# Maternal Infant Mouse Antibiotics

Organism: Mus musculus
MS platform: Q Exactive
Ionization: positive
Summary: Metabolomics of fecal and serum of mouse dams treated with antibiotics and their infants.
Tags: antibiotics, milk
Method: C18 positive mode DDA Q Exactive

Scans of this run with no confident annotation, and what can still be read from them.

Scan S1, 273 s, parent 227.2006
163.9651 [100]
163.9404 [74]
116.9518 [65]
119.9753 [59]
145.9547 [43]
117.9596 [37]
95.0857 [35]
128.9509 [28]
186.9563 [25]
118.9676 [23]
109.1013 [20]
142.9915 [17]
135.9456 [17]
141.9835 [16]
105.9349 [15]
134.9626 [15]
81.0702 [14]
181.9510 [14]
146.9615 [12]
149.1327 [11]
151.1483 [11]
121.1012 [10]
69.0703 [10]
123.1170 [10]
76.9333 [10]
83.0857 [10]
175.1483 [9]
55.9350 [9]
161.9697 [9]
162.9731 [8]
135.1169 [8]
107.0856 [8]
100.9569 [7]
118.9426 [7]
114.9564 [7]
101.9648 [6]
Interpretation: Likely formula C14H26O2 ([M+H]+, ion C14H27O2+). Some main peaks are unassigned, so the spectrum may be mixed.

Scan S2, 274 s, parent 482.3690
57.0340 [100] [C3H5O+]
59.0497 [40] [C3H7O+]
157.1225 [38] [C9H17O2+]
69.0451 [33]
184.0733 [21] [C9H12O4+•]
99.0805 [20] [C6H11O+]
115.0753 [18] [C6H11O2+]
105.0700 [18] [C8H9+]
104.1070 [17] [C5H14NO+]
340.2934 [16]
91.8917 [13]
89.0599 [13] [C4H9O2+]
81.0701 [12] [C6H9+]
117.0912 [10] [C6H13O2+]
57.0704 [9] [C4H9+]
119.0856 [8] [C9H11+]
133.0862 [7] [C6H13O3+]
441.0032 [6]
95.0857 [6] [C7H11+]
123.0806 [6] [C8H11O+]
100.0838 [6]
267.7898 [5]
62.0606 [5] [C2H8NO+]
164.0283 [5]
415.4431 [5]
227.1357 [4]
69.0703 [4] [C5H9+]
53.0044 [4]
51.0001 [4]
59.9325 [3]
Interpretation: Best ion formula, uncertain: C24H52NO8+. Another ion of the same compound would help confirm this. (p = 0.72)

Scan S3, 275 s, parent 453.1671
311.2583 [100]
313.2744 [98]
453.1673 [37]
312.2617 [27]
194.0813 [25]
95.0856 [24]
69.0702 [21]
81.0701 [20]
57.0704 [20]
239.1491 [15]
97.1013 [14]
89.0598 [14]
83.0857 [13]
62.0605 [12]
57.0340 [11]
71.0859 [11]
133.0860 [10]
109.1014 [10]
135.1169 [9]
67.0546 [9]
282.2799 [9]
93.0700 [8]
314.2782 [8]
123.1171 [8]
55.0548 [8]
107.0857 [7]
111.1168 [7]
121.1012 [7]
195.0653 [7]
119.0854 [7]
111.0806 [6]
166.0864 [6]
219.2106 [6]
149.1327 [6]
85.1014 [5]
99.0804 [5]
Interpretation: By mass alone: 166.0864 C9H12NO2+, 149.1327 C11H17+, 135.1169 C10H15+, 133.0860 C6H13O3+, 123.1171 C9H15+, 121.1012 C9H13+, 119.0854 C9H11+, 111.1168 C8H15+, 111.0806 C7H11O+, 109.1014 C8H13+, 107.0857 C8H11+, 97.1013 C7H13+, 95.0856 C7H11+, 93.0700 C7H9+, 89.0598 C4H9O2+, 83.0857 C6H11+, 81.0701 C6H9+, 71.0859 C5H11+, 69.0702 C5H9+, 67.0546 C5H7+, 62.0605 C2H8NO+, 57.0704 C4H9+, 57.0340 C3H5O+, 55.0548 C4H7+. No formula scored well. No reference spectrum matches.

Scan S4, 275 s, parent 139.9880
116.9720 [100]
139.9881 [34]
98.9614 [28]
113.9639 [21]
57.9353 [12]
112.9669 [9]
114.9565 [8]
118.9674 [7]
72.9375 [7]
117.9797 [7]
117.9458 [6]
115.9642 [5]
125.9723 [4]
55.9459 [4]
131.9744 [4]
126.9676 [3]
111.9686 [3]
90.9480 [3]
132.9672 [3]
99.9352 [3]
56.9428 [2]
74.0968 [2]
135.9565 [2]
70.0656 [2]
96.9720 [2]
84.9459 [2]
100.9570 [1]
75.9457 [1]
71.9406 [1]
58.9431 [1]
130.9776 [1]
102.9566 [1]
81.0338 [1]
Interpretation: Reads as inorganic or metal-containing ion. (p = 0.80)

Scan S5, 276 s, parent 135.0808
107.0856 [100] [C8H11+ (loss of CO)]
91.0543 [14] [C7H7+ (loss of C2H4O)]
135.0806 [13] [C9H11O+ precursor]
105.0701 [10] [C8H9+ (loss of CH2O)]
55.9350 [8]
109.0651 [7] [C7H9O+ (loss of C2H2)]
108.0889 [7]
90.9478 [5]
91.8920 [3]
79.0544 [3]
93.0700 [2]
73.0652 [2]
53.9396 [2]
126.9556 [2]
107.9505 [2]
127.8468 [2]
88.0758 [1]
130.1029 [1]
111.9683 [1]
96.0281 [1]
72.0777 [1]
89.1189 [1]
124.0659 [1]
52.9394 [1]
Interpretation: Likely formula C9H10O ([M+H]+, ion C9H11O+). Likely class: Benzene and substituted derivatives. (p = 0.86).
Ranked candidates for C9H10O [M+H]+: 3,4-Dimethylbenzaldehyde, Cc1ccc(C=O)cc1C, p=0.15; 2,4-Dimethylbenzaldehyde, Cc1ccc(C=O)c(C)c1, p=0.07; 3,5-Dimethylbenzaldehyde, Cc1cc(C)cc(C=O)c1, p=0.04; none of these, p=0.74

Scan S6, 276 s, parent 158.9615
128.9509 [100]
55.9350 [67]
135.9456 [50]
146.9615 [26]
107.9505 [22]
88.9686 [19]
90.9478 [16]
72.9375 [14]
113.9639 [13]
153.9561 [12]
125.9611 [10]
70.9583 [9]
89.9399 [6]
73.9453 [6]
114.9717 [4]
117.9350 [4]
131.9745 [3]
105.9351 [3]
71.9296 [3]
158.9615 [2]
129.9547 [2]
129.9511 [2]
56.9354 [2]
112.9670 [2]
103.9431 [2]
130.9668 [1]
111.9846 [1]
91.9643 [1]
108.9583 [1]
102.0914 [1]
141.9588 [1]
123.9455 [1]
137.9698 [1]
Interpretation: Reads as inorganic or metal-containing ion. (p = 0.80)

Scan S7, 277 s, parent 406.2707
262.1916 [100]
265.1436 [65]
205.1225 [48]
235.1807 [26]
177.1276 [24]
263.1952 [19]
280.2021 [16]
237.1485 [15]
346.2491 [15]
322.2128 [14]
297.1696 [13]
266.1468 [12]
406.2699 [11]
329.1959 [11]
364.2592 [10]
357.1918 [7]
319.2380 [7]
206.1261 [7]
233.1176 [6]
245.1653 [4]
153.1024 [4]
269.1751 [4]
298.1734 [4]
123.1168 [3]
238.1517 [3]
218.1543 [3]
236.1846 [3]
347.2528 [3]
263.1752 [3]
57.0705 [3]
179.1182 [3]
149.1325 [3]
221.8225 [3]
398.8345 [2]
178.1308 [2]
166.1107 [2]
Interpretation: Losses from the precursor: C2H2O to 364.2592, C2H4O2 to 346.2491. Candidate ion formulas, none certain: C22H36N3O4+, score 0.67. The first would be C22H35N3O4 as [M+H]+. Under C22H36N3O4+: peaks explained: 364.2592 C20H34N3O3+, 346.2491 C20H32N3O2+, 322.2128 C17H28N3O3+, 319.2380 C19H31N2O2+, 280.2021 C15H26N3O2+, 265.1436 C15H21O4+, 262.1916 C15H24N3O+, 245.1653 C15H21N2O+, 237.1485 C14H21O3+, 235.1807 C14H23N2O+, 233.1176 C14H17O3+, 205.1225 C13H17O2+, 177.1276 C12H17O+. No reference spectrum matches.

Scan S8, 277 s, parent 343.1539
163.0755 [100] [C10H11O2+]
105.0336 [66] [C7H5O+]
164.0789 [11]
196.0972 [8]
153.0547 [6] [C8H9O3+]
214.1072 [6]
106.0369 [4]
95.0856 [4]
168.1020 [4]
91.8914 [3]
122.0966 [3]
161.0297 [2]
141.0911 [2]
136.0759 [2]
208.8834 [2]
91.0546 [1]
252.1599 [1]
121.1014 [1]
197.1003 [1]
109.1013 [1]
89.0598 [1]
57.0704 [1]
150.0915 [1]
165.0822 [1]
107.0857 [1]
95.0492 [1]
169.1054 [1]
Interpretation: Likely Di(propylene glycol) dibenzoate, CC(COCC(C)OC(=O)c1ccccc1)OC(=O)c1ccccc1 or a close isomer (C20H22O5, [M+H]+). Likely class: Benzene and substituted derivatives. (p = 0.90).
Ranked candidates for C20H22O5 [M+H]+: Di(propylene glycol) dibenzoate, CC(COCC(C)OC(=O)c1ccccc1)OC(=O)c1ccccc1, p=0.48; 2-(2-benzoyloxypropoxy)propyl benzoate, CC(COC(=O)c1ccccc1)OCC(C)OC(=O)c1ccccc1, p=0.16; 3-(3-benzoyloxypropoxy)propyl benzoate, O=C(OCCCOCCCOC(=O)c1ccccc1)c1ccccc1, p=0.05; 2-(1-benzoyloxypropan-2-yloxy)propyl benzoate, CC(COC(=O)c1ccccc1)OC(C)COC(=O)c1ccccc1, p=0.05; none of these, p=0.26

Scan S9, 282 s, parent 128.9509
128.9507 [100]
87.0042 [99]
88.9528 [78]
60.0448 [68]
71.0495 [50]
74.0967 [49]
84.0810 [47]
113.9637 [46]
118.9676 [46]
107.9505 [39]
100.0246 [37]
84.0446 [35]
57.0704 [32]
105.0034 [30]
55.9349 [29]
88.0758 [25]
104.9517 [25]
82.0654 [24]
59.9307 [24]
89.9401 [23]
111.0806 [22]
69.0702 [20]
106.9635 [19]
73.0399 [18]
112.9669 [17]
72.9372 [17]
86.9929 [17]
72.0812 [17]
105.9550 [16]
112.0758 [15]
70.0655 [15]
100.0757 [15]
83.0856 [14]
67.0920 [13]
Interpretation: No formula scored well. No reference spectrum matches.

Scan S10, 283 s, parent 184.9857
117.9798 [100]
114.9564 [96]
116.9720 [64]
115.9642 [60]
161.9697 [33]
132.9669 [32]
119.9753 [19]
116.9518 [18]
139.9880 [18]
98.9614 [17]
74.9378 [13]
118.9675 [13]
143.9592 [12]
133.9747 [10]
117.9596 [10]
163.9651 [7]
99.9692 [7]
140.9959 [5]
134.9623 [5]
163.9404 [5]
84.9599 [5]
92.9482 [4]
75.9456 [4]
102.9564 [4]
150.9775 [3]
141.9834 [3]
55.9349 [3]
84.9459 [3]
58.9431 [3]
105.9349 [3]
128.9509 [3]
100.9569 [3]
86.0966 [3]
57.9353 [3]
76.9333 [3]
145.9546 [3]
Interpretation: Reads as inorganic or metal-containing ion. (p = 0.80)

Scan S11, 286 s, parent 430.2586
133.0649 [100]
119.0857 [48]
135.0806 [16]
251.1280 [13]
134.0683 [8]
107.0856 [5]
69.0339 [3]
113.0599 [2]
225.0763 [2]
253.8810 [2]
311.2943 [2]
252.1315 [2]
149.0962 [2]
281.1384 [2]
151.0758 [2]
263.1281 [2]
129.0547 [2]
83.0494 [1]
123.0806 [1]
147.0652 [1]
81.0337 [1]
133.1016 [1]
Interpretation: Candidate ion formulas, none certain: C25H36NO5+, score 0.71. Under C25H36NO5+: main product ions: 251.1280 C14H19O4+, 135.0806 C9H11O+, 133.0649 C9H9O+, 119.0857 C9H11+, 107.0856 C8H11+. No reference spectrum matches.

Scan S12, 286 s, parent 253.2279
253.2277 [100] [C15H29N2O+ precursor]
73.0400 [15] [C2H5N2O+]
109.1014 [14] [C8H13+]
210.2221 [10] [C14H28N+ (loss of HNCO)]
95.0857 [10] [C7H11+]
213.9228 [9]
90.9767 [9]
81.0701 [9] [C6H9+]
193.1953 [8] [C14H25+ (loss of CH4N2O)]
69.0702 [8] [C5H9+]
123.1168 [8] [C9H15+]
83.0857 [7] [C6H11+]
57.0704 [7] [C4H9+]
133.0648 [6] [C9H9O+]
97.1013 [5] [C7H13+]
91.8903 [5]
91.8932 [4]
87.0443 [4]
197.1171 [4]
71.0859 [4] [C5H11+]
67.0546 [4] [C5H7+]
107.0855 [4] [C8H11+]
85.0650 [4] [C5H9O+]
115.0755 [4]
55.0548 [3] [C4H7+]
230.8920 [3]
149.1324 [3] [C11H17+]
151.1121 [3] [C10H15O+]
135.1167 [3] [C10H15+]
179.1437 [3] [C12H19O+ (loss of C3H10N2)]
155.1182 [3] [C8H15N2O+ (loss of C7H14)]
105.0336 [3] [C7H5O+]
111.0805 [3] [C7H11O+]
137.1324 [2] [C10H17+]
183.1496 [2] [C10H19N2O+ (loss of C5H10)]
141.0545 [2]
Interpretation: Best ion formula, uncertain: C15H29N2O+. This scan alone may not settle the call. (p = 0.78)

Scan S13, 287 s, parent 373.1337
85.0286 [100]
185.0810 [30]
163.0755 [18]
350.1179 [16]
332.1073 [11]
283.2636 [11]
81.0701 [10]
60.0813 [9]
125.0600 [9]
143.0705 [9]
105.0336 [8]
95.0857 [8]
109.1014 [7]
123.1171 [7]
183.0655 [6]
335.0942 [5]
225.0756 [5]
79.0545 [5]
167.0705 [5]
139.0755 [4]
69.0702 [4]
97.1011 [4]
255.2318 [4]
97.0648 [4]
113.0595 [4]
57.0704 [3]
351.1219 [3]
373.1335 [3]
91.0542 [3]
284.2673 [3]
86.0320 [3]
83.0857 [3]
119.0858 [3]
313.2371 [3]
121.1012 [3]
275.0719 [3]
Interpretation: By mass alone: 143.0705 C7H11O3+, 125.0600 C7H9O2+, 123.1171 C9H15+, 109.1014 C8H13+, 95.0857 C7H11+, 85.0286 C4H5O2+, 81.0701 C6H9+, 60.0813 C3H10N+. Candidate ion formulas, none certain: C13H25O12+, score 0.13. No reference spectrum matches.

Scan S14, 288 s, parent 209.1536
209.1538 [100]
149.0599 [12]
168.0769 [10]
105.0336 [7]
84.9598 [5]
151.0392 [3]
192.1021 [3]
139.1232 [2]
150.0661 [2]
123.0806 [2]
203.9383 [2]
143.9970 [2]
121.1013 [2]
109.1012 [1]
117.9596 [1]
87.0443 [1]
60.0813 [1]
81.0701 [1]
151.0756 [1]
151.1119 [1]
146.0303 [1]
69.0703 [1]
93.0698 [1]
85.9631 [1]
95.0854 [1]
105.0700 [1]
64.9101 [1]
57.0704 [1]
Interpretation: Best ion formula, uncertain: C13H21O2+. This scan alone may not settle the call.

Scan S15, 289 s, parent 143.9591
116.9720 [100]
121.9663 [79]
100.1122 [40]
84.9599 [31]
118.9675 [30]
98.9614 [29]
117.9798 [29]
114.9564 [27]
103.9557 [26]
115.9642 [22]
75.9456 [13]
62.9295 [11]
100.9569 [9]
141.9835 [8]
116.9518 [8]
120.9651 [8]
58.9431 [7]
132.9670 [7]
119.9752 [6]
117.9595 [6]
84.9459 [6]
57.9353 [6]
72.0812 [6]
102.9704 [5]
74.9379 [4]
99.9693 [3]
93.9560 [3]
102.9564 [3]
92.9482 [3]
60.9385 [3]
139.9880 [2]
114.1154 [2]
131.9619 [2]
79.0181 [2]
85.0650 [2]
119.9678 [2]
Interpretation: Reads as inorganic or metal-containing ion. (p = 0.80)

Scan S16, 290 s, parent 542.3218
184.0735 [100]
146.9819 [43] [C2H5NaO4P+]
86.0966 [27] [C5H12N+]
337.2739 [8] [C21H37O3+]
483.2490 [5] [C23H41NaO7P+ (loss of C3H9N)]
125.0000 [5]
104.1071 [5] [C5H14NO+]
81.0701 [4]
95.0856 [4]
67.0547 [4]
60.0813 [3]
69.0702 [3]
338.2772 [2]
83.0858 [2]
109.1014 [2]
484.2523 [2]
542.3218 [2] [C26H50NNaO7P+ precursor]
147.9853 [1]
57.0340 [1]
93.0700 [1]
79.0545 [1]
359.2551 [1]
97.1013 [1]
55.0548 [1]
121.1012 [1]
123.1169 [1]
71.0733 [1]
Interpretation: Best ion formula, uncertain: C26H50NNaO7P+. Likely class: Glycerophospholipids. (p = 0.87)
